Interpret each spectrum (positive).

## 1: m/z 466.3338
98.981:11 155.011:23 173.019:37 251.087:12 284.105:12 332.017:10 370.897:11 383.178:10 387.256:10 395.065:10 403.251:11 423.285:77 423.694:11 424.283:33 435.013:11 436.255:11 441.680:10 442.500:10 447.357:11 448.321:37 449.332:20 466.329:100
The ion is C23H49NO6P+. A better scan would help confirm this. Retention time: 569 s.

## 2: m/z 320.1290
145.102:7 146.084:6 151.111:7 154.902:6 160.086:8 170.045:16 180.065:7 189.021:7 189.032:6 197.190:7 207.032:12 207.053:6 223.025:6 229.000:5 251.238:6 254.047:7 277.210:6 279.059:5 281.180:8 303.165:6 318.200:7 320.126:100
Best ion formula, uncertain: C18H19NNaO3+. Another ion of the same compound would help confirm this. Retention time: 392 s.

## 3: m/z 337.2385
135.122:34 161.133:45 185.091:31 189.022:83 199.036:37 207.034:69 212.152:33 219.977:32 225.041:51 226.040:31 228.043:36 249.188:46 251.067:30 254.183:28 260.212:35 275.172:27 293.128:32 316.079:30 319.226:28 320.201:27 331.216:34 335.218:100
Best ion formula, uncertain: C20H33O4+. Some main peaks are unassigned, so the spectrum may be mixed. Retention time: 471 s.

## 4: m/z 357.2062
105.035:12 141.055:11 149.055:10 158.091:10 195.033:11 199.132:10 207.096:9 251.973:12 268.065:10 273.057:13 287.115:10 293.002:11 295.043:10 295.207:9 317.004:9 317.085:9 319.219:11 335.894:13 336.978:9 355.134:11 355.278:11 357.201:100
Best ion formula, uncertain: C20H30NaO4+. Another ion of the same compound would help confirm this. Retention time: 506 s.

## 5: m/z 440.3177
98.983:7 122.097:8[C8H12N+] 142.028:8 169.122:6[C10H17O2+] 203.018:8 203.179:6[C15H23+] 237.170:7 254.076:6 281.054:6 286.030:9 299.291:14 300.299:7 306.087:6 351.138:9 357.142:7 365.125:6 380.262:6[C25H34NO2+ loss of C3H8O] 397.272:100[C26H37O3+ loss of C2H5N] 398.270:24[C25H36NO3+ loss of C3H6] 399.275:17 422.301:59[C28H40NO2+ loss of H2O] 440.313:79[C28H42NO3+ (precursor)]
Best ion formula, uncertain: C28H42NO3+. (p = 0.59). Retention time: 556 s.

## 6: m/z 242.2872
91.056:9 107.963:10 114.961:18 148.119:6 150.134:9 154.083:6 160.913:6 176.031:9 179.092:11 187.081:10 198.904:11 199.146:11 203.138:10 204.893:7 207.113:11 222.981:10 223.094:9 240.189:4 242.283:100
Best ion formula, uncertain: C16H36N+. A better scan would help confirm this. Retention time: 555 s.

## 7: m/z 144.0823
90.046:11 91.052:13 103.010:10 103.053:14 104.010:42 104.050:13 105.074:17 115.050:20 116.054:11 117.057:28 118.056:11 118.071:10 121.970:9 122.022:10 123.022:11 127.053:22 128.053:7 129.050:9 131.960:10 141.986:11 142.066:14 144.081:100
Best ion formula, uncertain: C10H10N+. Retention time: 449 s.

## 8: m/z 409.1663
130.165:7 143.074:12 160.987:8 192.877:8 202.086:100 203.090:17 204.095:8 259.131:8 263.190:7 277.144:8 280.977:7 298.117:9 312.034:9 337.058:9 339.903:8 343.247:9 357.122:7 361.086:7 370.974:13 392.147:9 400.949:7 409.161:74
Best ion formula, uncertain: C22H26NaO6+. Another ion of the same compound would help confirm this. Some main peaks are unassigned, so the spectrum may be mixed. Retention time: 436 s.

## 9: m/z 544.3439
184.074:100 184.117:6 185.078:13 190.084:5[C11H12NO2+] 276.952:6 337.077:6 337.164:5 357.160:5 359.099:6 371.979:5 389.904:6 449.991:7 457.474:7 463.529:6 480.521:5 508.703:6 509.242:6 522.859:6 523.104:6 526.332:6[C28H49NO6P+ loss of H2O] 526.656:5 544.339:35[C28H51NO7P+ (precursor)]
Best ion formula, uncertain: C28H51NO7P+. Class: Glycerophospholipids. (p = 0.57). Retention time: 524 s.

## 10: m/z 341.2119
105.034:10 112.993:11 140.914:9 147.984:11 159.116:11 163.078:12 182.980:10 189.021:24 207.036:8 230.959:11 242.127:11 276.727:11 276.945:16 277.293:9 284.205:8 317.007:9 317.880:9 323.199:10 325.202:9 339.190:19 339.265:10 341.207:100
Best ion formula, uncertain: C22H29O3+. A better scan would help confirm this. Retention time: 549 s.

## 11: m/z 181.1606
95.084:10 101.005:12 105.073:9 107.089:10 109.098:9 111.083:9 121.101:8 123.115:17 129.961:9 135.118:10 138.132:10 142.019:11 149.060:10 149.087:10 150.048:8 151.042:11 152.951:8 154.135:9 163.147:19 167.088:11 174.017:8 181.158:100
Best ion formula, uncertain: C12H21O+. Retention time: 481 s.

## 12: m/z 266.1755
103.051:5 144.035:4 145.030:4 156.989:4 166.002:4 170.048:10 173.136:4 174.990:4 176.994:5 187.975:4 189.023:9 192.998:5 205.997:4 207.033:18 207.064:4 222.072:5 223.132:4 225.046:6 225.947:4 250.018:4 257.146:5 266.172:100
Best ion formula, uncertain: C13H25NNaO3+. Another ion of the same compound would help confirm this. Retention time: 365 s.

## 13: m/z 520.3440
111.079:5[C7H11O+] 125.000:10[C2H6O4P+] 137.974:6 169.075:8 184.073:100[C5H15NO4P+] 185.077:12 192.960:6 207.245:6 241.146:6 271.117:6 273.067:6 311.975:9 323.215:6 375.195:9[C18H32O6P+] 414.385:8 436.846:7 470.151:7 473.190:6 478.099:9 502.343:7 518.354:7 520.339:57[C26H51NO7P+ (precursor)]
Tentatively the lipid LPC 18:2 (C26H50NO7P, [M+H]+). (p = 0.64). Retention time: 521 s.

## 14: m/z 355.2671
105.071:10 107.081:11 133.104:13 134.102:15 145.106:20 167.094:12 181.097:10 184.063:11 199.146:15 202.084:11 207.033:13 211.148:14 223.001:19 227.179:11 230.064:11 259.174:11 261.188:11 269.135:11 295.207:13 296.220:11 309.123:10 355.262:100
Best ion formula, uncertain: C24H35O2+. A better scan would help confirm this. Some main peaks are unassigned, so the spectrum may be mixed. Retention time: 427 s.

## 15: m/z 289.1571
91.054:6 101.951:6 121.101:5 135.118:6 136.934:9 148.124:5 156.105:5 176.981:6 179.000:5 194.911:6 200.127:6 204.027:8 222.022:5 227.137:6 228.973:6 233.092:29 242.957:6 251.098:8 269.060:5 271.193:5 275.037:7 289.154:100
Best ion formula, uncertain: C12H27NaO4P+. A better scan would help confirm this. Retention time: 534 s.

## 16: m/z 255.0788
91.057:13 120.045:9[C7H6NO+] 153.032:9 154.067:26[C11H8N+] 181.073:83 182.080:12 183.076:8 187.068:13 189.019:12 195.032:10 207.030:12 209.070:91[C13H9N2O+ loss of CH2O2] 216.127:8 216.163:8 219.213:8 227.080:75[C13H11N2O2+ loss of CO] 228.080:14 233.055:12 236.067:28 237.068:42[C14H9N2O2+ loss of H2O] 238.076:13 255.076:100[C14H11N2O3+ (precursor)]
Best ion formula, uncertain: C14H11N2O3+. (p = 0.59). Retention time: 361 s.

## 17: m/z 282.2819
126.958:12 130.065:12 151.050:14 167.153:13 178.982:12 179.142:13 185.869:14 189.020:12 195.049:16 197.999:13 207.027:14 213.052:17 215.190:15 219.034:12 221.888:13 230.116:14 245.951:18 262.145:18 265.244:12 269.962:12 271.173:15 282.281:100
Best ion formula, uncertain: C18H36NO+. A better scan would help confirm this. Some main peaks are unassigned, so the spectrum may be mixed. Retention time: 507 s.

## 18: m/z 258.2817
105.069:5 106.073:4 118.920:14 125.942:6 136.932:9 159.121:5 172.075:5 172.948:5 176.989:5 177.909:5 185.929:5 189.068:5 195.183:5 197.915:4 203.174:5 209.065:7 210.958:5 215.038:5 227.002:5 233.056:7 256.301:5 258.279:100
Best ion formula, uncertain: C16H36NO+. A better scan would help confirm this. Retention time: 560 s.

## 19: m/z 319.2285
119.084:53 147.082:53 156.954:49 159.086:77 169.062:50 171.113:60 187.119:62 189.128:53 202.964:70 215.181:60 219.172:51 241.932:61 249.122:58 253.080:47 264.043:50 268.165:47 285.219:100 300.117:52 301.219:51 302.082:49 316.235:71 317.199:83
Best ion formula, uncertain: C20H31O3+. Some main peaks are unassigned, so the spectrum may be mixed. Retention time: 545 s.

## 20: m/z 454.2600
95.086:7[C7H11+] 109.103:7 138.130:6 189.021:6 198.857:6 229.974:7 265.141:6 280.057:6 282.949:6 285.233:7 285.983:8 300.928:6 313.236:100[C18H33O4+] 314.241:16 321.070:7 357.204:7[C15H34O7P+ loss of C5H7NO] 390.242:6[C19H37NO5P+ loss of CH2O2 + H2O] 401.188:7 421.468:9 429.003:7 431.993:9 432.178:7
Best ion formula, uncertain: C20H41NO8P+. Class: Glycerophospholipids. (p = 0.64). Retention time: 510 s.

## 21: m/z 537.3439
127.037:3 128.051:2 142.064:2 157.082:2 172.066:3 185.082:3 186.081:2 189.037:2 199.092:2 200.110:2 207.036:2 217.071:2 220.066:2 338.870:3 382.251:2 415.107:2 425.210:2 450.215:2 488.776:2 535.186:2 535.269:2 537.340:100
Best ion formula, uncertain: C28H50NaO8+. A better scan would help confirm this. Retention time: 567 s.

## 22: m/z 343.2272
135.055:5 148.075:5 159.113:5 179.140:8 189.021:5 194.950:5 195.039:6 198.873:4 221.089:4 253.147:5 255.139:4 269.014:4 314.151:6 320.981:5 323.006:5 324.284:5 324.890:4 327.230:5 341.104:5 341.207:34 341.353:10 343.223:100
Best ion formula, uncertain: C20H32NaO3+. Another ion of the same compound would help confirm this. Retention time: 541 s.

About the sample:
Sample origin: Actinomyces meyeri
MS platform: maXis
Material: biofilm extract
Study: LCMS data from oral isolates during in vitro metabolism of sugar and lactate
